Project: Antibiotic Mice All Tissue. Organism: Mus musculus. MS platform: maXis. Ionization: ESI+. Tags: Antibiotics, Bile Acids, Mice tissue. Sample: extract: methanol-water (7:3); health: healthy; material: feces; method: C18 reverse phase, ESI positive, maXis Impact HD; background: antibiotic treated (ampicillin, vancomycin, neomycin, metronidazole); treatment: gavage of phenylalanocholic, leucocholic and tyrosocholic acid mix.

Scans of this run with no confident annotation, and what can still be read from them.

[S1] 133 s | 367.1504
(188.0718, 373); (168.0782, 232) C9H12O3+•; (156.0797, 141) C11H10N+; (146.0596, 1000) C9H8NO+; (145.0817, 166); (144.0807, 337) C10H10N+; (132.0809, 257) C9H10N+; (130.0653, 297) C9H8N+; (118.0653, 154) C8H8N+; (110.0749, 130)
Call: [M+H]+ of C17H22N2O7; probably 1-beta-D-Glucopyranosyl-L-tryptophan, NC(Cc1cn(C2OC(CO)C(O)C(O)C2O)c2ccccc12)C(=O)O or a near isomer. Likely class: Nucleoside and nucleotide analogues. Confidence 0.81.
Possible structures for C17H22N2O7 [M+H]+ (probability): 1-beta-D-Glucopyranosyl-L-tryptophan, NC(Cc1cn(C2OC(CO)C(O)C(O)C2O)c2ccccc12)C(=O)O (0.32) | Tryptophan 2-C-mannoside, NC(Cc1c(C2OC(CO)C(O)C(O)C2O)[nH]c2ccccc12)C(=O)O (0.25) | NC(Cc1c[nH]c2ccccc12)C(=O)OC1C(O)OC(CO)C(O)C1O (0.05) | O=C(O)C(Cc1c[nH]c2ccccc12)NC1OC(CO)C(O)C(O)C1O (0.03) | other (0.35)

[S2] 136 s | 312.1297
(181.0880, 159); (180.0879, 1000) C7H10N5O+ (C5H8O4 lost); (180.0572, 45); (162.0798, 55); (153.0397, 111) C5H5N4O2+ (C7H13NO3 lost); (137.0793, 64); (135.0309, 100) C7H5NO2+•; (110.0333, 112)
Call: [M+H]+ of C12H17N5O5, probably N2,N2-Dimethylguanosine, CN(C)c1nc2c(ncn2C2OC(CO)C(O)C2O)c(=O)[nH]1. Likely class: Purine nucleosides. Confidence 0.85.
Possible structures for C12H17N5O5 [M+H]+ (probability): N2,N2-Dimethylguanosine, CN(C)c1nc2c(ncn2C2OC(CO)C(O)C2O)c(=O)[nH]1 (0.85) | other (0.15)

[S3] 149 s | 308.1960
(308.1960, 99) C16H26N3O3+ precursor; (266.1895, 102); (264.2011, 182); (262.1898, 109) C15H24N3O+ (CH2O2 lost); (222.1623, 120); (221.1654, 315) C13H21N2O+ (C3H5NO2 lost); (137.1068, 1000) C8H13N2+ (C8H13NO3 lost); (136.1000, 101) C8H12N2+•; (120.0816, 120); (91.0549, 90) C7H7+
Call: Ion C16H26N3O3+, likely [M+H]+ of C16H25N3O3; structure open. Confidence 0.80.

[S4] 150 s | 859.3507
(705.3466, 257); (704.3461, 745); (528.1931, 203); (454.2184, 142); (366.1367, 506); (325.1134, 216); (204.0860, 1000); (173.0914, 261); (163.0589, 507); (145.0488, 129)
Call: Low-mass fragments fit 173.0914 C7H13N2O3+.

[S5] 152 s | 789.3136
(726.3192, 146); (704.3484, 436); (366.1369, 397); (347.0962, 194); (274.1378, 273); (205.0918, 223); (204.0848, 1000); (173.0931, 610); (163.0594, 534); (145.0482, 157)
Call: Best ion formula, uncertain: C31H53N2O21+. A better scan would help confirm this.

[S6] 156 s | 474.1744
(347.1392, 62); (346.1249, 120) C14H16N7O4+ (C6H8O3 lost); (345.1308, 1000) C15H17N6O4+ (C5H7NO3 lost); (328.1255, 102); (327.1190, 526); (302.1260, 185); (284.1140, 152) C14H14N5O2+ (C6H10N2O5 lost); (259.1214, 114); (195.0665, 55) C11H7N4+; (132.0443, 109) C8H6NO+
Call: Best ion formula, uncertain: C20H24N7O7+. A better scan would help confirm this. Confidence 0.62.
Possible structures for C20H23N7O7 [M+H]+ (probability): Folinic acid, Nc1nc(=O)c2c([nH]1)NCC(CNc1ccc(C(=O)NC(CCC(=O)O)C(=O)O)cc1)N2C=O (0.40) | CN1C(=O)c2nc(N)nc(=O)n2CC1CNc1ccc(C(=O)NC(CCC(=O)O)C(=O)O)cc1 (0.03) | other (0.57)

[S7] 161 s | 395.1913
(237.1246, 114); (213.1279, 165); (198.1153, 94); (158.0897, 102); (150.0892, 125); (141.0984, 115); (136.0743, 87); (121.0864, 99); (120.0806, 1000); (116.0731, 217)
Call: Low-mass fragments fit 120.0806 C8H10N+. Possible markers: 120.0806 (phenylalanine immonium).

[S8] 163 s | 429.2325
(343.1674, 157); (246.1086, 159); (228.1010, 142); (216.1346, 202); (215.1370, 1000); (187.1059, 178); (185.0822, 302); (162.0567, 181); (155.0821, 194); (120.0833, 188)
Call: Ion formula C19H33N4O7+; adduct and structure open. A better scan would help confirm this.

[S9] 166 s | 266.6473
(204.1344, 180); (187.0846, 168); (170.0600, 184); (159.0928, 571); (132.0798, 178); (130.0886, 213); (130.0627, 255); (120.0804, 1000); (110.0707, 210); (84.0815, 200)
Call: Unassigned.

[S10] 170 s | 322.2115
(322.2128, 169) C17H28N3O3+ precursor; (280.2020, 93) C15H26N3O2+ (C2H2O lost); (279.2245, 94); (278.2227, 230) C16H28N3O+ (CO2 lost); (276.2033, 112); (235.1803, 379) C14H23N2O+ (C3H5NO2 lost); (219.1851, 77) C14H23N2+ (C3H5NO3 lost); (152.1257, 105); (151.1221, 1000) C9H15N2+ (C8H13NO3 lost); (150.1152, 71)
Call: Ion C17H28N3O3+, likely [M+H]+ of C17H27N3O3; structure open. A better scan would help confirm this. Confidence 0.75.

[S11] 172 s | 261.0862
(188.0675, 149); (181.0461, 84); (174.0686, 84); (171.0596, 127); (170.0591, 1000) C11H8NO+ (C2H5NO3 lost); (160.0732, 74); (142.0642, 576) C10H8N+ (C3H5NO4 lost); (140.0513, 124); (115.0540, 297) C9H7+ (C4H6N2O4 lost); (91.0541, 188) C7H7+ (C6H6N2O4 lost)
Call: Best ion formula, uncertain: C13H13N2O4+. Confidence 0.56.
Possible structures for C13H12N2O4 [M+H]+ (probability): O=C(O)C1Cc2c([nH]c3ccccc23)C(C(=O)O)N1 (0.15) | other (0.85)

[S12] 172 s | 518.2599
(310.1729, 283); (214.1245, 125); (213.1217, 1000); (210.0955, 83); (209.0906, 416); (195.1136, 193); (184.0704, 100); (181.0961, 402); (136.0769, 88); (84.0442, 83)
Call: Low-mass fragments fit 84.0442 C4H6NO+.

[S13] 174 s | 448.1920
(448.1955, 297) C19H26N7O6+ precursor; (406.1653, 128); (302.1245, 169) C14H16N5O3+ (C5H10N2O3 lost); (284.1146, 122); (260.1195, 105); (259.1175, 1000); (229.0975, 92) C13H13N2O2+; (169.1319, 92); (136.0750, 176) C8H10NO+; (116.0741, 113)
Call: Tentatively NC1=NC2NCC(CNc3ccc(C(=O)NC(CCC(=O)O)C(=O)O)cc3)NC2C(=O)N1 (C19H25N7O6, [M+H]+). Likely class: Carboxylic acids and derivatives. A better scan would help confirm this. Confidence 0.53.
Possible structures for C19H25N7O6 [M+H]+ (probability): NC1=NC2NCC(CNc3ccc(C(=O)NC(CCC(=O)O)C(=O)O)cc3)NC2C(=O)N1 (0.53) | other (0.47)

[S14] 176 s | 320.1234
(278.2200, 210); (188.0700, 853) C11H10NO2+ (C4H8N2O3 lost); (159.0890, 442); (151.1232, 194) C9H15N2+ (C6H3NO5 lost); (146.0594, 1000) C9H8NO+ (C6H10N2O4 lost); (144.0796, 442) C10H10N+ (C5H8N2O5 lost); (132.0815, 432); (130.0640, 208) C9H8N+ (C6H10N2O5 lost); (118.0669, 406); (117.0648, 200) C4H9N2O2+
Call: Tentatively O=C(CCC(=O)NC(Cc1c[nH]c2ccccc12)C(=O)O)NO or a related isomer (C15H17N3O5, [M+H]+). Likely class: Carboxylic acids and derivatives. Confidence 0.51.

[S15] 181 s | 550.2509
(263.0953, 132); (235.1058, 616) C10H13N5O2+•; (213.1295, 139); (207.0673, 162) C14H9NO+•; (188.1143, 132) C6H14N5O2+; (187.1069, 1000) C8H15N2O3+; (177.0541, 228) C10H9O3+; (171.1115, 193) C8H15N2O2+; (120.0822, 294); (116.0712, 182) C5H10NO2+
Call: Ion C25H36N5O9+, likely [M+H]+ of C25H35N5O9; structure open. Likely class: Polypeptides. A better scan would help confirm this. Confidence 0.87.
Possible structures for C25H35N5O9 [M+H]+ (probability): CC(NC(=O)C1CCCN1C(=O)C(NC(=O)C(Cc1ccccc1)NC(=O)C(N)CC(=O)O)C(C)O)C(=O)O (in silico) (0.17) | other (0.83)

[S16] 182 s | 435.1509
(191.0701, 153) C11H11O3+; (189.0726, 127); (188.0701, 1000) C11H10NO2+; (185.0548, 255) C7H9N2O4+; (159.0914, 620) C10H11N2+; (146.0589, 567) C9H8NO+; (144.0810, 141) C10H10N+; (132.0785, 156); (130.0830, 135); (88.0418, 126)
Call: Best ion formula, uncertain: C19H23N4O8+. Confidence 0.56.
Possible structures for C19H22N4O8 [M+H]+ (probability): NC(CC(=O)O)C(=O)NC(CC(=O)O)C(=O)NC(Cc1c[nH]c2ccccc12)C(=O)O (0.35) | other (0.65)

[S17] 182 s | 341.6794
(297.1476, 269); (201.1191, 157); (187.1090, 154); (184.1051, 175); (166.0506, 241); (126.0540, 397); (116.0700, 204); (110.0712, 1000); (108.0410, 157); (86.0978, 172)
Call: Low-mass fragments fit 116.0700 C5H10NO2+.

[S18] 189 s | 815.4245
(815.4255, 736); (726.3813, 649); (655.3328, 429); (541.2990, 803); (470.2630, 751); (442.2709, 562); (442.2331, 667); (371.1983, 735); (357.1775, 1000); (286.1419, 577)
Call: Best ion formula, uncertain: C34H59N10O13+. Confidence 0.69.

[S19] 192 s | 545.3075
(311.1783, 156); (310.1753, 842) C15H24N3O4+; (236.1394, 105) C12H18N3O2+; (214.1293, 106) C8H16N5O2+; (213.1229, 1000) C10H17N2O3+; (195.1117, 142) C10H15N2O2+; (167.1179, 52) C9H15N2O+; (126.0506, 80); (123.0542, 282) C6H7N2O+; (116.0694, 115)
Call: Ion C27H41N6O6+, likely [M+H]+ of C27H40N6O6; structure open. Confidence 0.76.

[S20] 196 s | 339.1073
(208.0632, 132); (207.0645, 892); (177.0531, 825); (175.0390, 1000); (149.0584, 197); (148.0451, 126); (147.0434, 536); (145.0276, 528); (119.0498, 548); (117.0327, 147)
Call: Neutral losses: C5H8O4 to 207.0645.

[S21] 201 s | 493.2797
(493.2800, 849) C28H37N4O4+ precursor; (464.2506, 108) C27H34N3O4+ (CH3N lost); (266.0890, 200); (265.0842, 1000); (253.0815, 111); (251.0684, 360); (229.2008, 309) C11H25N4O+; (214.1909, 124) C11H24N3O+; (155.1171, 447) C8H15N2O+; (119.0490, 135) C8H7O+
Call: Tentatively O=C1CC2NCCCNCCCCN(CCCN1)C(=O)C1c3c(cccc32)OC1c1ccc(O)cc1 or a related isomer (C28H36N4O4, [M+H]+). Confidence 0.51.
Possible structures for C28H36N4O4 [M+H]+ (probability): O=C1C2c3cc(ccc3OC2c2ccc(O)cc2)C2CC(O)=NCCCN1CCCCNCCCN2 (0.27) | O=C1CC2NCCCNCCCCN(CCCN1)C(=O)C=Cc1ccc(O)c(c1)Oc1ccc2cc1 (0.15) | O=C1CC2NCCCNCCCCN(CCCN1)C(=O)C1c3c(cccc32)OC1c1ccc(O)cc1 (0.14) | other (0.44)

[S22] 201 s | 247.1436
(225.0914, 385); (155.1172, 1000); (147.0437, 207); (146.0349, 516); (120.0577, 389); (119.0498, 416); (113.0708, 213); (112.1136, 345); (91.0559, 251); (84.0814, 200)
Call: Low-mass fragments fit 113.0708 C5H9N2O+, 84.0814 C5H10N+. Possible markers: 84.0814 (lysine or pipecolate immonium).

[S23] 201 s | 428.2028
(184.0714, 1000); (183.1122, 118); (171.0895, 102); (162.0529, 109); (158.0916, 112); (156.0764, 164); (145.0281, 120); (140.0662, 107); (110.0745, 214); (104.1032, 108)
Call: Ion formula C17H35NO9P+; adduct and structure open. A better scan would help confirm this.

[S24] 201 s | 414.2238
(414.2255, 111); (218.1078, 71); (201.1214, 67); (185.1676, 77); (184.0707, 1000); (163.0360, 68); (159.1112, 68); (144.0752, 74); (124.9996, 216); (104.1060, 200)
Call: Best ion formula, uncertain: C17H37NO8P+. A better scan would help confirm this.

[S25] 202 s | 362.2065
(247.1476, 123); (202.1208, 119); (201.1366, 253); (131.0459, 82); (121.0861, 118) C5H13O3+; (120.0796, 1000) C8H10N+; (116.0724, 159); (103.0551, 127); (100.0746, 96) C5H10NO+; (86.0971, 76) C5H12N+
Call: Ion C19H28N3O4+, likely [M+H]+ of C19H27N3O4; structure open. A better scan would help confirm this. Confidence 0.75.

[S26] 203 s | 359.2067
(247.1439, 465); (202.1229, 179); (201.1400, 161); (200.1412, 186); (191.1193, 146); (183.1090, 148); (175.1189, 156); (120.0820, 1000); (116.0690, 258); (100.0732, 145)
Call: Unassigned.

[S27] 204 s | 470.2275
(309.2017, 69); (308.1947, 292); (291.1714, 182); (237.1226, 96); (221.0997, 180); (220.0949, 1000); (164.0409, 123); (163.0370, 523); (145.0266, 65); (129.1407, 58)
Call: Ion formula C25H32N3O6+; adduct and structure open.

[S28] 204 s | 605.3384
(359.1818, 572) C16H27N2O7+; (341.1711, 809) C16H25N2O6+; (331.1860, 915) C15H27N2O6+; (323.1602, 885) C16H23N2O5+; (313.1743, 919) C15H25N2O5+; (297.1410, 496); (295.1633, 904) C15H23N2O4+; (293.1501, 575) C15H21N2O4+; (236.1144, 623) C12H16N2O3+•; (229.1521, 1000)
Call: Ion C27H49N4O11+, likely [M+H]+ of C27H48N4O11; structure open. Likely class: Carboxylic acids and derivatives. Confidence 0.90.

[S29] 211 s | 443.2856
(215.1388, 131) C10H19N2O3+; (205.1319, 108) C12H17N2O+; (197.1273, 89) C10H17N2O2+; (188.1457, 92); (187.1427, 1000) C9H19N2O2+; (177.0553, 346); (145.0269, 231); (137.0608, 130); (136.0765, 100); (120.0837, 70)
Call: Best ion formula, uncertain: C21H39N4O6+. Confidence 0.75.

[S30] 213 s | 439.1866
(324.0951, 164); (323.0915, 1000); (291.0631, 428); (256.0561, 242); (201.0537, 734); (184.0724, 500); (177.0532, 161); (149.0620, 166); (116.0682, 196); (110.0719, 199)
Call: Unknown.

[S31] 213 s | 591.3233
(345.1656, 610) C15H25N2O7+; (327.1521, 768); (317.1701, 1000) C14H25N2O6+; (309.1436, 770) C15H21N2O5+; (299.1590, 679) C14H23N2O5+; (281.1499, 858) C14H21N2O4+; (279.1343, 690) C14H19N2O4+; (251.1377, 717) C13H19N2O3+; (204.0867, 431) C8H14NO5+; (116.0706, 414) C5H10NO2+
Call: Ion C26H47N4O11+, likely [M+H]+ of C26H46N4O11; structure open. Confidence 0.73.

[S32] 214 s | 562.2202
(265.1533, 220) C14H21N2O3+; (178.0575, 93); (177.0543, 1000) C10H9O3+; (162.0544, 45) C9H8NO2+; (145.0277, 220) C9H5O2+; (121.0280, 115) C7H5O2+
Call: Best ion formula, uncertain: C27H36N3O8S+. Likely class: Cinnamic acids and derivatives. Confidence 0.84.

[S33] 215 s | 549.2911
(263.1383, 164) C14H19N2O3+; (252.1372, 117) C17H18NO+; (251.1393, 311) C13H19N2O3+; (224.1458, 122); (223.1425, 1000) C12H19N2O2+; (216.1418, 114); (213.1190, 238) C5H17N4O5+; (177.0526, 108) C8H7N3O2+•; (120.0792, 368); (116.0694, 239) C5H10NO2+
Call: Ion C27H41N4O8+, likely [M+H]+ of C27H40N4O8; structure open. A better scan would help confirm this. Confidence 0.76.

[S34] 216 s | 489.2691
(263.1334, 177) C9H19N4O5+; (231.1358, 139) C13H17N3O+•; (227.1397, 365) C11H19N2O3+; (200.1490, 131); (199.1426, 1000) C10H19N2O2+; (177.0551, 246) C10H9O3+; (171.1474, 139); (136.0731, 131); (116.0691, 352); (98.0960, 161) C6H12N+
Call: Ion C25H37N4O6+, likely [M+H]+ of C25H36N4O6; structure open. A better scan would help confirm this. Confidence 0.71.
